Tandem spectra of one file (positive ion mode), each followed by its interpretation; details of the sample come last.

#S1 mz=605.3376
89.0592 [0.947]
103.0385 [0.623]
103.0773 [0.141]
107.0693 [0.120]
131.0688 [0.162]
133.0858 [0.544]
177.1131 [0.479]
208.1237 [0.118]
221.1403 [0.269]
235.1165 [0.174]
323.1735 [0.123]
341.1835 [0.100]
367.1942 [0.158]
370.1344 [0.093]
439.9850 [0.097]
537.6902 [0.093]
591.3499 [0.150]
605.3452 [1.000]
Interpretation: Fragments with one fitting formula: 133.0858 C6H13O3+, 103.0385 C4H7O3+, 89.0592 C4H9O2+. Commonly read as 133.0858 (polyethylene glycol unit), 89.0592 (polyethylene glycol unit), though other structures fit. Formula: undetermined. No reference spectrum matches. Observed at 2.8 min.

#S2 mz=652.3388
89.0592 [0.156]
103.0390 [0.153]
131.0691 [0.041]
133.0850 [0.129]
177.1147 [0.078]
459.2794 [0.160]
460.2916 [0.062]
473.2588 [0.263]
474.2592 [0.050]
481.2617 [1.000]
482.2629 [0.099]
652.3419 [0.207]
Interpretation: Ion formula probably C26H54NO17+. Another ion of the same compound would help confirm this. Observed at 2.3 min.

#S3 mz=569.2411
393.2102 [1.000] (C18H33O9+)
394.2143 [0.187]
569.2425 [0.602] (C22H42NaO15+ (precursor))
Interpretation: Ion C22H42NaO15+, likely [M+Na]+ of C22H42O15; structure open. Observed at 2.0 min.
Possible structures for C22H42O15 [M+Na]+ (probability): O=C(O)C1OC(OCCOCCOCCOCCOCCOCCOCCOCCO)C(O)C(O)C1O (in silico): 0.15 | not listed: 0.85

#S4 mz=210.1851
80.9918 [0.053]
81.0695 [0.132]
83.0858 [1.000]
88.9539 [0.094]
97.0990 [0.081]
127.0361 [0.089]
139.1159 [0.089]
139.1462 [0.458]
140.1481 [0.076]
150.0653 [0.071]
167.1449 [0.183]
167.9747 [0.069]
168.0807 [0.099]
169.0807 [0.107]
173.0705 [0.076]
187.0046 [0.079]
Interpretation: Fragments with one fitting formula: 83.0858 C6H11+, 81.0695 C6H9+. Formula: undetermined. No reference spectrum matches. Observed at 3.9 min.

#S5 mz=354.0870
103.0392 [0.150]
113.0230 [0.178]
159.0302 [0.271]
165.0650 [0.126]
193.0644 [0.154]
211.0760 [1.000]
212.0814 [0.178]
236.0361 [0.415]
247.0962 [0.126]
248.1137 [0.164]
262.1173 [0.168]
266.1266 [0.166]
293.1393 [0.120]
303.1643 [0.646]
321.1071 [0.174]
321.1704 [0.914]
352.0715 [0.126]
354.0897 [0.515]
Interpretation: Fragments with one fitting formula: 165.0650 C8H9N2O2+, 113.0230 C5H5O3+, 103.0392 C4H7O3+. Formula: undetermined. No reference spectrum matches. Observed at 3.8 min.

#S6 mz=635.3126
89.0601 [0.275] (C4H9O2+)
133.0856 [0.288] (C6H13O3+)
169.0027 [0.049]
177.1101 [0.201]
178.1167 [0.073]
221.1385 [0.040] (C10H21O5+)
327.1970 [0.046]
459.2802 [1.000] (C20H43O11+)
460.2835 [0.267]
Interpretation: Ion C26H51O17+, likely [M+H]+ of C26H50O17; structure open. Another ion of the same compound would help confirm this. Observed at 2.3 min.

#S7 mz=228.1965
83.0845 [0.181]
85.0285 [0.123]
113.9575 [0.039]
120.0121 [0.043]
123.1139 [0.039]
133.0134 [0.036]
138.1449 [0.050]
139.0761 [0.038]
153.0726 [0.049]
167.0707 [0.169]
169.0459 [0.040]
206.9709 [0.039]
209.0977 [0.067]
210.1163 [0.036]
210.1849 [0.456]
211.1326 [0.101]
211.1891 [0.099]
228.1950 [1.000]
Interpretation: Neutral losses: H2O to 210.1849. Fragments with one fitting formula: 85.0285 C4H5O2+. Formula: undetermined. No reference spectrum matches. Observed at 3.1 min.

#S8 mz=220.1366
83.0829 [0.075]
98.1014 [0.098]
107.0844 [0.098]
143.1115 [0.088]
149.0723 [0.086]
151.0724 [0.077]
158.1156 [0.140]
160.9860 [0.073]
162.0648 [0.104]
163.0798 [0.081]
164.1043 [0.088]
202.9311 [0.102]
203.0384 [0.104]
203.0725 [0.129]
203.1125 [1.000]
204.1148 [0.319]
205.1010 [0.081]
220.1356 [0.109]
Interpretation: Ion formula probably C10H22NO2S+. This scan alone may not settle the call. Observed at 3.0 min.

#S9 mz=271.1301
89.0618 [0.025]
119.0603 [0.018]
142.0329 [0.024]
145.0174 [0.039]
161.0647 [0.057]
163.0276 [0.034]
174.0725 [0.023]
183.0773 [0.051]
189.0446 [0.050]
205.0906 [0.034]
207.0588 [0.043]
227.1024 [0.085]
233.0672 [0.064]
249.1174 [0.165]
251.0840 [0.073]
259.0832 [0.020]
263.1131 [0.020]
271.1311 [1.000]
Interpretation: Probably not a sample metabolite as such: calcium adduct ion, CaC9H24N2O3Na+. Observed at 2.5 min.

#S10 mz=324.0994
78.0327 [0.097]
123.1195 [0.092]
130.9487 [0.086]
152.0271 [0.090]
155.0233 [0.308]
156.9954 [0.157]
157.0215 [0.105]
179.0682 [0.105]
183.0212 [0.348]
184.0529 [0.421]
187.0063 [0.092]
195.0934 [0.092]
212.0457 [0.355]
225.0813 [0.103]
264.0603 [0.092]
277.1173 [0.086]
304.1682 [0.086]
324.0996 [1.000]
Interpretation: Ion formula probably C16H19ClNO4+. Observed at 2.6 min.

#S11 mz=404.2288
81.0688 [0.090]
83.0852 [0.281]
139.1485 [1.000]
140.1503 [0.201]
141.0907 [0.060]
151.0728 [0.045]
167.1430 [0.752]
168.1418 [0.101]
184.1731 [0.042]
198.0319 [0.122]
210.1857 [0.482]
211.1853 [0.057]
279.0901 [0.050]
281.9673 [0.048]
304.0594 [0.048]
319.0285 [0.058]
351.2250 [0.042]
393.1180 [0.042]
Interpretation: Fragments with one fitting formula: 167.1430 C11H19O+, 141.0907 C8H13O2+, 83.0852 C6H11+. Formula: undetermined. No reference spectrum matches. Observed at 3.9 min.

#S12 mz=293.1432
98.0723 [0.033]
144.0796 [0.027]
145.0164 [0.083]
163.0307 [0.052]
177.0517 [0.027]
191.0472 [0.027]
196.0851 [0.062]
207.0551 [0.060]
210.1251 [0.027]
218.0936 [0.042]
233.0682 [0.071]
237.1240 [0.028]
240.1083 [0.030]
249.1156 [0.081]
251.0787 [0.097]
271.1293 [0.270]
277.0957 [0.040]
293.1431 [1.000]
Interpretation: Formula: undetermined. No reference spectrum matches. Observed at 2.6 min.

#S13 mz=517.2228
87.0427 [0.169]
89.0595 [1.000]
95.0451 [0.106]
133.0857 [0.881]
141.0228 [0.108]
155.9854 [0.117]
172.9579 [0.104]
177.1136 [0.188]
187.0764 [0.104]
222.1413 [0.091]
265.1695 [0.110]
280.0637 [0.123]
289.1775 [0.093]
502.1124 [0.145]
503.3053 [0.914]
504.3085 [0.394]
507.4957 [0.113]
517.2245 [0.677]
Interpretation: Fragments with one fitting formula: 133.0857 C6H13O3+, 89.0595 C4H9O2+. Commonly read as 133.0857 (polyethylene glycol unit), 89.0595 (polyethylene glycol unit), though other structures fit. Formula: undetermined. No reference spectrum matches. Observed at 2.5 min.

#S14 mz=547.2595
89.0592 [0.259] (C4H9O2+)
133.0848 [0.230] (C6H13O3+)
177.1095 [0.061]
371.2278 [1.000] (C16H35O9+)
372.2313 [0.232]
525.9797 [0.048]
526.9911 [0.090]
Interpretation: Ion C22H43O15+, likely [M+H]+ of C22H42O15; structure open. Another ion of the same compound would help confirm this. Observed at 2.0 min.

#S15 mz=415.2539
87.0425 [0.094]
89.0598 [0.943] (C4H9O2+ (*CCOCCO))
103.0378 [0.700] (C4H7O3+)
133.0854 [1.000] (C6H13O3+ (*CCOCCOCCO))
134.0930 [0.184]
177.1139 [0.509]
191.0953 [0.108]
219.1158 [0.094] (C17H15+)
221.1385 [0.186] (C10H21O5+ (*CCOCCOCCOCCOCCO))
251.1457 [0.107]
265.1719 [0.107]
279.1428 [0.178]
309.1953 [0.104]
353.1815 [0.207]
354.1897 [0.119]
371.2225 [0.340]
399.1902 [0.445]
415.2541 [0.633] (C18H39O10+ (precursor))
Interpretation: [M+H]+ of C18H38O10, probably Nonaethylene glycol, OCCOCCOCCOCCOCCOCCOCCOCCOCCO. Likely class: Organooxygen compounds. Observed at 2.1 min.
Possible structures for C18H38O10 [M+H]+ (probability): Nonaethylene glycol, OCCOCCOCCOCCOCCOCCOCCOCCOCCO: 0.82 | OCCOCCOCCOCC(COCCO)COCCOCCOCCO: 0.05 | not listed: 0.13

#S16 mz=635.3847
89.0603 [1.000] (C4H9O2+ (*CCOCCO))
90.0639 [0.082]
103.0399 [0.203]
133.0859 [0.613] (C6H13O3+ (*CCOCCOCCO))
134.0879 [0.075]
175.0940 [0.066]
177.1109 [0.392] (C8H17O4+ (*CCOCCOCCOCCO))
221.1397 [0.282]
265.1710 [0.196]
307.1817 [0.056]
309.1910 [0.075] (C14H29O7+ (*CCOCCOCCOCCOCCOCCOCCO))
353.2137 [0.110]
397.2378 [0.102]
402.1656 [0.051]
497.3239 [0.056]
591.3593 [0.052]
632.8223 [0.054]
635.3867 [0.717] (C28H59O15+ (precursor))
Interpretation: [M+H]+ of C28H58O15, probably HO-PEG14-OH, OCCOCCOCCOCCOCCOCCOCCOCCOCCOCCOCCOCCOCCOCCO. Likely class: Organooxygen compounds. Observed at 2.9 min.
Possible structures for C28H58O15 [M+H]+ (probability): HO-PEG14-OH, OCCOCCOCCOCCOCCOCCOCCOCCOCCOCCOCCOCCOCCOCCO: 0.83 | not listed: 0.17

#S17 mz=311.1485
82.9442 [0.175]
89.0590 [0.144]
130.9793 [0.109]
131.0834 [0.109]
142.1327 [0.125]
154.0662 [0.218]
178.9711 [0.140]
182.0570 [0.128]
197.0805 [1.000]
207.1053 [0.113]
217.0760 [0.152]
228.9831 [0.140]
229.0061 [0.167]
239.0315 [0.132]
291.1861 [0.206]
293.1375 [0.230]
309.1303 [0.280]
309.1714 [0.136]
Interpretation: Ion formula probably C16H23O6+. Some main peaks are unassigned, so the spectrum may be mixed. Observed at 3.0 min.

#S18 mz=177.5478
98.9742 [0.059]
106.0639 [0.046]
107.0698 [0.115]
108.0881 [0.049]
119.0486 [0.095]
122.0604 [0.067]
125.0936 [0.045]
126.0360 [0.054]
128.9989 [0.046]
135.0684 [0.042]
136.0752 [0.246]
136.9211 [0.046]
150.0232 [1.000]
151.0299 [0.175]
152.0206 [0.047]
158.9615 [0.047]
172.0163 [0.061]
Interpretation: Formula: undetermined. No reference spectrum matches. Observed at 3.8 min.

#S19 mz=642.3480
76.0391 [0.099] (C2H6NO2+)
159.1137 [0.172]
209.1353 [0.127]
213.1314 [0.104]
227.1808 [0.148]
255.1798 [0.099]
277.1943 [0.106] (C21H25+)
337.2460 [0.305]
338.2613 [0.118]
412.2841 [1.000] (C26H38NO3+)
413.2869 [0.193]
430.2942 [0.883] (C26H40NO4+)
431.2978 [0.263]
448.3095 [0.547]
466.3113 [0.353]
467.3155 [0.189] (C30H43O4+)
625.3441 [0.137] (C32H51NO11+•)
642.3557 [0.100]
Interpretation: Ion C32H52NO12+, likely [M+H]+ of C32H51NO12; structure open. Likely class: Steroids and steroid derivatives. Observed at 3.4 min.
Possible structures for C32H51NO12 [M+H]+ (probability): CC(CCC(=O)NCC(=O)O)C1CCC2C3C(O)CC4CC(OC5OC(C(=O)O)C(O)C(O)C5O)CCC4(C)C3CC(O)C12C: 0.38 | CC(CCC(=O)NCC(=O)O)C1CCC2C3CCC4CC(OC5OC(C(=O)O)C(O)C(O)C5O)CC(O)C4(C)C3CC(O)C12C: 0.07 | not listed: 0.55

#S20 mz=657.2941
481.2617 [1.000] (C20H42NaO11+)
482.2668 [0.193]
657.2956 [0.461] (C26H50NaO17+ (precursor))
Interpretation: Ion C26H50NaO17+, likely [M+Na]+ of C26H50O17; structure open. Observed at 2.2 min.
Possible structures for C26H50O17 [M+Na]+ (probability): O=C(O)C1OC(OCCOCCOCCOCCOCCOCCOCCOCCOCCOCCO)C(O)C(O)C1O (in silico): 0.15 | not listed: 0.85

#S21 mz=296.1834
80.0557 [0.082]
85.1021 [0.084]
89.0601 [0.998]
102.0678 [0.199]
121.1010 [0.088] (C9H13+)
124.0802 [0.184]
133.0857 [1.000]
177.1134 [0.389]
185.9626 [0.094]
193.1395 [0.088]
199.1264 [0.139]
200.1253 [0.100] (C8H19NNaO3+)
212.9223 [0.088]
221.1400 [0.146]
234.1315 [0.084]
256.9880 [0.092]
261.0190 [0.080]
283.1768 [0.094]
Interpretation: Tentatively the lipid CAR 7:0 (C14H27NO4, [M+Na]+). Another ion of the same compound would help confirm this. Observed at 2.8 min.

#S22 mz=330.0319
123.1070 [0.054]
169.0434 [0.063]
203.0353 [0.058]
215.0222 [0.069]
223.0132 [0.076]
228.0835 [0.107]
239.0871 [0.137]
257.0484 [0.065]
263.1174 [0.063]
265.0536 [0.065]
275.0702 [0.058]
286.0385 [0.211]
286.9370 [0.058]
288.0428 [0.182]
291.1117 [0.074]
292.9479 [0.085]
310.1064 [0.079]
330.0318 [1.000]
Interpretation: Ion formula probably C15H14ClNNaO2S+. Another ion of the same compound would help confirm this. Observed at 2.7 min.

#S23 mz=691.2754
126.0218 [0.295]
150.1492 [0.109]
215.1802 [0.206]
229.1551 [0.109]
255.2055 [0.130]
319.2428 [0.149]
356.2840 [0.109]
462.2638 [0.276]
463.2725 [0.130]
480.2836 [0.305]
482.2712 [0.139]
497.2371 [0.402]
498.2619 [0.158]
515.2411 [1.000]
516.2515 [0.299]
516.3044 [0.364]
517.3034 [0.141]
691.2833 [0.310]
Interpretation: The ion is C39H39N4O8+. This scan alone may not settle the call. Observed at 3.8 min.

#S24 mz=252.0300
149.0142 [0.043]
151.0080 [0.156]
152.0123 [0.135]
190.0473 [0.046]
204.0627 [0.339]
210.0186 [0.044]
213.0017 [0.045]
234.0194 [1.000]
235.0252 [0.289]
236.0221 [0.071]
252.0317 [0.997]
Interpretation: Neutral losses: H2O to 234.0194. Formula candidates: C9H11NNaO4S+ (52% of fragment height). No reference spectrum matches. Observed at 3.5 min.

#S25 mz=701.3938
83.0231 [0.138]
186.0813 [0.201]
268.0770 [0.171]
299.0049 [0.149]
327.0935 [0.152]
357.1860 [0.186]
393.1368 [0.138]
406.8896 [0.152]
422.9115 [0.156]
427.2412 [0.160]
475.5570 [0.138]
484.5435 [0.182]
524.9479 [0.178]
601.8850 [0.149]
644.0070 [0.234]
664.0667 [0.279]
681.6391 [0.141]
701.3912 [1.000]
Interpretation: Ion formula probably C30H62NaO16+. Another ion of the same compound would help confirm this. Some main peaks are unassigned, so the spectrum may be mixed. Observed at 3.0 min.

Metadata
Organism or sample type: Homo sapiens
Acquired on: maXis 4G
Preparation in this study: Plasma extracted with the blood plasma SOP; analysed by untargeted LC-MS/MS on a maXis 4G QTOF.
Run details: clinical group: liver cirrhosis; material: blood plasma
Title: Nobel twin study blood plasma
Keywords: blood, serum, twins, NAFLD, Cirrhosis
Repository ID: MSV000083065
